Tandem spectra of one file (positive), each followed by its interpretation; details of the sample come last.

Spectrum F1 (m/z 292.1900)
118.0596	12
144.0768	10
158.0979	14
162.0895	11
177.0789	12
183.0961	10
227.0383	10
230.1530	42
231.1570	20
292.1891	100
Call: C17H26NO3+; most likely C17H25NO3 as [M+H]+. No structure assigned. RT 4.2 min.

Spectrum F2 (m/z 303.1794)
115.0744	16	C6H11O2+
119.0847	48	C9H11+
121.1012	15	C9H13+
133.0999	13	C10H13+
159.1158	100	C12H15+
160.1199	13
161.1326	15	C12H17+
163.1121	12	C11H15O+
185.1329	11	C14H17+
203.1418	39	C14H19O+
Call: Ion formula probably C15H27O6+. Estimated probability 0.75. RT 3.9 min.

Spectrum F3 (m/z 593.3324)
343.1654	97
344.1722	100	C22H22N3O+
345.1755	19
466.2323	4
467.2392	3
468.2485	19
469.2545	17	C28H37O6+
470.2579	4
591.3165	9
593.3316	29	precursor
Call: C33H45N4O6+; most likely C33H44N4O6 as [M+H]+. No structure assigned. Class: Tetrapyrroles and derivatives. Estimated probability 0.88. RT 5.2 min.
Ranked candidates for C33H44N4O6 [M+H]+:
- CCC1=C(C)C(=O)NC1CC1=NC(=Cc2[nH]c(CC3NC(=O)C(CC)C3C)c(C)c2CCC(=O)O)C(CCC(=O)O)=C1C (in silico) (0.12)
- CCC=C(C)C(Cc1[nH]c(C=C2N=C(CC3NC(=O)C(C)=C3CC)C(C)=C2CCC(=O)O)c(CCC(=O)O)c1C)NC=O (0.04)
- not listed (0.84)

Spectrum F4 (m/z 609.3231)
180.0997	23
343.1661	21
359.1575	58	C19H23N2O5+
466.2291	100	C26H32N3O5+
467.2402	21	C28H35O6+
468.2369	43	C27H34NO6+
496.2423	23
572.3144	25
591.3073	43
593.2447	24
Call: C33H45N4O7+; most likely C33H44N4O7 as [M+H]+. No structure assigned. This scan alone may not settle the call. Estimated probability 0.83. RT 4.9 min.

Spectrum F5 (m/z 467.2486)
126.0886	24
254.1535	23	C17H20NO+
274.1898	26	C16H24N3O+
320.1983	40
321.1999	27	C14H29N2O6+
361.2227	26
362.2064	100	C19H28N3O4+
425.2379	87	C20H33N4O6+
426.2444	23	C20H34N4O6+•
467.2451	40	precursor
Call: Ion formula probably C22H35N4O7+. Estimated probability 0.53. RT 3.9 min.
Ranked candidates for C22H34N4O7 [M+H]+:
- CC(=O)NC(CCCCN=c1ccn(CCCCC(NC(C)=O)C(=O)O)c(C)c1O)C(=O)O (0.14)
- not listed (0.86)

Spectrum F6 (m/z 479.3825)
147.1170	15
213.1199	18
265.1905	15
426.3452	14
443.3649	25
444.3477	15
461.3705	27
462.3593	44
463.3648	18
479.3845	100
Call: Ion formula probably C28H51N2O4+. RT 4.9 min.

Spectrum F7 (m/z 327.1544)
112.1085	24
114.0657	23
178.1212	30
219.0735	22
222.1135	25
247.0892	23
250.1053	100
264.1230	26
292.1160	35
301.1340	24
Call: Neutral losses: H2O + NH3 to 292.1160. Candidate ion formulas, none certain: C15H23N2O6+ (score 0.11, explains 46%). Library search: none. RT 3.7 min.

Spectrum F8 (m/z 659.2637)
163.0628	13	C9H9NO2+•
206.1167	30	C12H16NO2+
329.1456	13
335.1346	27
474.1988	28
475.2045	15
615.2753	100	C32H40N4NaO7+
616.2841	40
617.2798	15
657.3630	24
Call: C33H40N4NaO9+; most likely C33H40N4O9 as [M+Na]+. No structure assigned. Another ion of the same compound would help confirm this. Estimated probability 0.77. RT 4.1 min.

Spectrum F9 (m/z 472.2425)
161.1287	8	C7H17N2O2+
168.0642	19	C8H10NO3+
180.1017	100	C10H14NO2+
181.1045	8
233.0260	7
253.1152	8	C12H17N2O4+
303.1703	13	C17H23N2O3+
347.1615	17	C23H23O3+
469.3077	10
470.3100	10
Call: Ion formula probably C25H34N3O6+. Estimated probability 0.55. RT 5.2 min.

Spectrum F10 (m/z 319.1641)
134.0578	36
135.0712	21
147.1146	19
148.0740	100	C9H10NO+
149.0778	18
166.0845	56	C9H12NO2+
176.0688	21	C10H10NO2+
181.0606	22	C8H9N2O3+
194.0810	71	C10H12NO3+
271.1285	17
Call: C17H23N2O4+; most likely C17H22N2O4 as [M+H]+. No structure assigned. This scan alone may not settle the call. Estimated probability 0.76. RT 4.7 min.

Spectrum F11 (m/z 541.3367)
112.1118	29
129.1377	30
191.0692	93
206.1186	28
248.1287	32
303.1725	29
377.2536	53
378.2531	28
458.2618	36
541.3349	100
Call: Small ions: 129.1377 C7H17N2+, 112.1118 C7H14N+. No confident formula. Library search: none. RT 3.2 min.

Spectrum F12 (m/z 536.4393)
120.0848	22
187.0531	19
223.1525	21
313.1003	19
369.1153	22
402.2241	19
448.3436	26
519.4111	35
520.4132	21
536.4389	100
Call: Ion formula probably C31H58N3O4+. This scan alone may not settle the call. RT 4.4 min.

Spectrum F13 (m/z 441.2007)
135.1164	8	C10H15+
145.0283	41	C9H5O2+
149.0570	9
175.1167	8
177.0539	100	C10H9O3+
178.0560	10
183.1240	8
231.1218	11	C11H19O5+
267.1766	12
380.1708	8
Call: Tentatively Diferuloyl putrescine, COc1cc(C=CC(=O)NCCCCNC(=O)C=Cc2ccc(O)c(OC)c2)ccc1O or a related isomer (C24H28N2O6, [M+H]+). Estimated probability 0.64. RT 4.9 min.
Ranked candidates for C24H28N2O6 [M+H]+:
- Diferuloyl putrescine, COc1cc(C=CC(=O)NCCCCNC(=O)C=Cc2ccc(O)c(OC)c2)ccc1O (0.38)
- COc1cc(C=CC(=O)N(CCCCN)C(=O)C=Cc2ccc(O)c(OC)c2)ccc1O (0.04)
- not listed (0.58)

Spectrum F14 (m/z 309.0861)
205.0743	7	C14H9N2+
206.0828	21	C14H10N2+•
207.0887	9
217.0769	5
221.0697	5	C14H9N2O+
234.0793	7
235.0875	16
263.0804	100	C16H11N2O2+
264.0832	22
281.0919	5	C16H13N2O3+
Call: Likely Flazin, O=C(O)c1cc2c([nH]c3ccccc32)c(-c2ccc(CO)o2)n1 (C17H12N2O4, [M+H]+). Estimated probability 0.80. RT 4.9 min.
Ranked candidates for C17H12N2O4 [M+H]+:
- Flazin, O=C(O)c1cc2c([nH]c3ccccc32)c(-c2ccc(CO)o2)n1 (0.80)
- not listed (0.20)

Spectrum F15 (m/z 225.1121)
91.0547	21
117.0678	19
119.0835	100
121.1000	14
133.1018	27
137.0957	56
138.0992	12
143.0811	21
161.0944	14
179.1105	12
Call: Ion formula probably C12H17O4+. Another ion of the same compound would help confirm this. Much of the strong signal is not assigned to this ion. RT 3.5 min.

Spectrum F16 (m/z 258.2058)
95.0842	7	C7H11+
140.1077	6
196.0836	3
205.1625	3
222.1835	45	C14H24NO+
223.1858	5
240.1955	100	C14H26NO2+
241.1975	12
242.2026	3
258.2049	44	precursor
Call: C14H28NO3+; most likely C14H27NO3 as [M+H]+. No structure assigned. This scan alone may not settle the call. Estimated probability 0.71. RT 3.3 min.

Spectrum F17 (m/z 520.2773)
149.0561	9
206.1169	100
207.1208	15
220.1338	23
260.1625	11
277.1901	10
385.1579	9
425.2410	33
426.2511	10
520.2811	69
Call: No confident formula. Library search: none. RT 4.0 min.

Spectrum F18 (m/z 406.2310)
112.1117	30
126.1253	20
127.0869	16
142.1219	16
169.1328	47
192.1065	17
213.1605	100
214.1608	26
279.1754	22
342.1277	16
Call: Small ions: 127.0869 C6H11N2O+, 112.1117 C7H14N+. No confident formula. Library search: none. RT 4.7 min.

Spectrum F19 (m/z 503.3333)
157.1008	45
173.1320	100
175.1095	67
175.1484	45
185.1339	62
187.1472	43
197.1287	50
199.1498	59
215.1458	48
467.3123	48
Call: Ion formula probably C30H47O6+. RT 5.3 min.

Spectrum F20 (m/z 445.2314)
137.0601	46	C8H9O2+
179.0671	16
206.1147	16
207.1203	14	C9H19O5+
250.1424	100	C14H20NO3+
251.1460	31
267.1696	73	C14H23N2O3+
268.1754	18
300.1369	13	C21H18NO+
445.2310	33	precursor
Call: Ion formula probably C24H33N2O6+. Estimated probability 0.76. RT 4.4 min.
Ranked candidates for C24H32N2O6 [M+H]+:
- JBIR-94, COc1cc(CCC(=O)NCCCCNC(=O)CCc2ccc(O)c(OC)c2)ccc1O (0.39)
- COc1ccc(CC(=O)NCCCCNC(=O)Cc2ccc(OC)c(OC)c2)cc1OC (0.04)
- not listed (0.57)

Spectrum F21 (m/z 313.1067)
173.0615	38
183.0800	52	C13H11O+
207.0804	54	C15H11O+
211.0742	33	C14H11O2+
221.0943	33	C16H13O+
225.0912	69	C15H13O2+
253.0861	100	C16H13O3+
267.1007	76	C17H15O3+
271.0945	48	C16H15O4+
295.0966	65	C18H15O4+
Call: C18H17O5+; most likely C18H16O5 as [M+H]+. No structure assigned. Estimated probability 0.82. RT 4.5 min.
Ranked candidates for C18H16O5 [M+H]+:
- Phaeochromycin A, CCCc1cc(O)c2c(O)cccc2c1-c1cc(O)cc(=O)o1 (0.36)
- not listed (0.64)

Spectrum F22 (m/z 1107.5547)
133.0478	14	C5H9O4+
145.0485	25	C6H9O4+
163.0602	14	C6H11O5+
219.1757	17
259.0777	31
421.3470	67
439.3540	100	C30H47O2+
440.3604	28	C30H48O2+•
457.3700	28
615.3880	17
Call: Tentatively Soyasaponin A2, CC1(C)CC2C3=CCC4C5(C)CCC(OC6OC(C(=O)O)C(O)C(O)C6OC6OC(CO)C(O)C(O)C6O)C(C)(CO)C5CCC4(C)C3(C)CCC2(C)C(OC2OCC(O)C(OC3OC(CO)C(O)C(O)C3O)C2O)C1O or a related isomer (C53H86O24, [M+H]+). Estimated probability 0.55. RT 4.8 min.
Ranked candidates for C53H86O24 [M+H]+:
- Soyasaponin A2, CC1(C)CC2C3=CCC4C5(C)CCC(OC6OC(C(=O)O)C(O)C(O)C6OC6OC(CO)C(O)C(O)C6O)C(C)(CO)C5CCC4(C)C3(C)CCC2(C)C(OC2OCC(O)C(OC3OC(CO)C(O)C(O)C3O)C2O)C1O (0.55)
- CC1(C)CC2C3=CCC4C5(C)CCC(OC6OC(C(=O)O)C(O)C(O)C6OC6OC(CO)C(O)C(O)C6O)C(C)(CO)C5CCC4(C)C3(C)CCC2(C)C(OC2OCC(O)C(O)C2OC2OC(CO)C(O)C(O)C2O)C1O (0.09)
- CC1OC(OC2C(OC3C(O)C(C(=O)O)OC(OC4CCC5(C)C(CCC6(C)C5CC=C5C7CC(C)(C)C(O)C(O)C7(CO)C(O)CC56C)C4(C)C)C3OC3OC(CO)C(O)C(O)C3O)OCC(O)C2O)C(O)C(O)C1O (0.05)
- CC1(C)CC2C3=CCC4C5(C)CCC(OC6OC(C(=O)O)C(O)C(O)C6OC6OC(CO)C(O)C(O)C6OC6OC(CO)C(O)C(O)C6O)C(C)(CO)C5CCC4(C)C3(C)CCC2(C)C(OC2OCC(O)C(O)C2O)C1O (0.04)
- not listed (0.27)

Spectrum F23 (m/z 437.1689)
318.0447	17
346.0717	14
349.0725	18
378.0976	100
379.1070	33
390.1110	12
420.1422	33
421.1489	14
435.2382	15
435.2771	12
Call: Neutral losses: NH3 to 420.1422. No confident formula. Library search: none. RT 4.5 min.

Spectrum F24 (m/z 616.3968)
147.0423	8
191.0709	7
472.1578	8
500.4294	8	C29H58NO5+
501.4008	8
518.4290	100	C31H56N3O3+
519.4351	55	C31H57N3O3+•
536.4377	89	C31H58N3O4+
537.4421	36
538.4491	8
Call: C31H58N3O7S+; most likely C31H57N3O7S as [M+H]+. No structure assigned. This scan alone may not settle the call. Estimated probability 0.81. RT 5.1 min.
Ranked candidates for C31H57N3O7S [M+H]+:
- CC(CCC(=O)NCCCCNCCCN)C1CCC2C3C(O)CC4CC(OS(=O)(=O)O)CCC4(C)C3CC(O)C12C (in silico) (0.06)
- CC(CCC(=O)NCCCNCCCCN)C1CCC2C3C(O)CC4CC(OS(=O)(=O)O)CCC4(C)C3CC(O)C12C (in silico) (0.06)
- not listed (0.88)

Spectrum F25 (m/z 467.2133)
110.0706	14
120.0787	12	C6H11NNa+
156.0753	14
180.1019	9	C10H14NO2+
206.0590	8	C14H8NO+
258.1051	10
341.1219	9
343.1316	14	C23H19O3+
465.2313	14
467.2123	100	precursor
Call: Ion formula probably C24H32N2NaO6+. Another ion of the same compound would help confirm this. Estimated probability 0.70. RT 4.4 min.

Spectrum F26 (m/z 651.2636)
140.0692	41	C7H10NO2+
148.0748	51	C9H10NO+
287.1384	100	C16H19N2O3+
288.1425	22
303.1341	44
448.1842	33	C25H26N3O5+
449.1882	23
450.1965	15
475.1700	15
589.2612	17	C32H37N4O7+
Call: C33H39N4O10+; most likely C33H38N4O10 as [M+H]+. No structure assigned. Estimated probability 0.87. RT 4.1 min.

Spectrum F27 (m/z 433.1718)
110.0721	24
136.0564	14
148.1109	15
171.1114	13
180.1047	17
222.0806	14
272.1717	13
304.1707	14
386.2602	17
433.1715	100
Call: Ion formula C23H26N2NaO5+; adduct and structure open. Another ion of the same compound would help confirm this. RT 5.0 min.

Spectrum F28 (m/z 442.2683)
149.0558	15	C4H9N2O4+
205.1333	12	C12H17N2O+
206.1171	100	C12H16NO2+
207.1207	11
223.1429	13	C12H19N2O2+
276.2103	13
277.1950	20	C21H25+
300.1129	12
425.2395	13	C25H33N2O4+
442.2698	23	precursor
Call: Ion formula probably C25H36N3O4+. Estimated probability 0.77. RT 3.6 min.

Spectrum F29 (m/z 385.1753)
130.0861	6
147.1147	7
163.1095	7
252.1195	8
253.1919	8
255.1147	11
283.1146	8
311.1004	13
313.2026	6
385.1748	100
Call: Ion formula probably C21H25N2O5+. RT 5.0 min.

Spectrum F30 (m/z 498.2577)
130.0664	19
145.0257	31
177.0542	100	C10H9O3+ feruloyl acylium
234.1114	80	C13H16NO3+
248.1260	20	C14H18NO3+
249.0905	24	C17H13O2+
250.0859	19	C16H12NO2+
305.1854	28	C17H25N2O3+
322.2085	67
406.1171	21
Call: Likely Di-feruloyl-spermidine, COc1cc(C=CC(=O)NCCCCNCCCNC(=O)C=Cc2ccc(O)c(OC)c2)ccc1O (C27H35N3O6, [M+H]+). Estimated probability 0.79. RT 4.1 min.
Ranked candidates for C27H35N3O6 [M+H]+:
- Di-feruloyl-spermidine, COc1cc(C=CC(=O)NCCCCNCCCNC(=O)C=Cc2ccc(O)c(OC)c2)ccc1O (0.79)
- COc1cc(C=CC(=O)NCCCN(CCCCN)C(=O)C=Cc2ccc(O)c(OC)c2)ccc1O (0.05)
- COc1cc(C=CC(=O)NCCCCN(CCCN)C(=O)C=Cc2ccc(O)c(OC)c2)ccc1O (0.04)
- COc1cc(C=CC(=O)N(CCCCNCCCN)C(=O)C=Cc2ccc(O)c(OC)c2)ccc1O (0.04)
- not listed (0.08)

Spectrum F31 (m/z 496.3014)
104.1065	7	C5H14NO+
124.9963	15
130.0650	7	C9H8N+
184.0737	100
185.0742	9
202.0854	7	C12H12NO2+
331.1667	10
435.1506	7
478.2972	10
494.2367	11
Call: A weak lead: PC 15:0, C23H46NO8P, [M+H]+. Estimated probability 0.64. RT 5.2 min.

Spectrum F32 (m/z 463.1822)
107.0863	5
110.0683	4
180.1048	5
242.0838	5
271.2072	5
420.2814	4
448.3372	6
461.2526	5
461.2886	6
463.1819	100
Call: Ion formula C24H28N2NaO6+; adduct and structure open. Another ion of the same compound would help confirm this. RT 5.0 min.

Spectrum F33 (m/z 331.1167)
117.0723	9
123.0441	41	C7H7O2+
141.0469	8
149.0583	100	C9H9O2+
161.0591	17	C10H9O2+
166.0823	10
209.1309	12	C16H17+
261.1386	8
289.1902	10
295.0943	9	C18H15O4+
Call: C18H19O6+; most likely C18H18O6 as [M+H]+. No structure assigned. Estimated probability 0.72. RT 3.9 min.

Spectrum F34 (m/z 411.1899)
119.0479	6	C8H7O+
145.0280	56	C9H5O2+
147.0436	39	C9H7O2+ coumaroyl acylium
148.0470	7
149.0588	9	C9H9O2+
177.0540	100	C10H9O3+ feruloyl acylium
178.0576	7
218.1176	7	C13H16NO2+
235.1426	8	C13H19N2O2+
265.1511	9
Call: Likely COc1cc(C=CC(=O)NCCCCNC(=O)C=Cc2ccc(O)cc2)ccc1O (C23H26N2O5, [M+H]+). Estimated probability 0.71. RT 5.0 min.
Ranked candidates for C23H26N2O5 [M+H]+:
- COc1cc(C=CC(=O)NCCCCNC(=O)C=Cc2ccc(O)cc2)ccc1O (0.71)
- Coumaroyl feruloylputrescine, COc1cc(C=CC(=O)N(CCCCN)C(=O)C=Cc2ccc(O)cc2)ccc1O (0.04)
- not listed (0.25)

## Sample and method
Organism or sample type: Mus musculus
MS platform: maXis
Preparation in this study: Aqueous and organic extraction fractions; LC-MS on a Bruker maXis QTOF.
Run details: extract: aqueous; material: stool
Title: Mouse dataset
Tags: Mouse
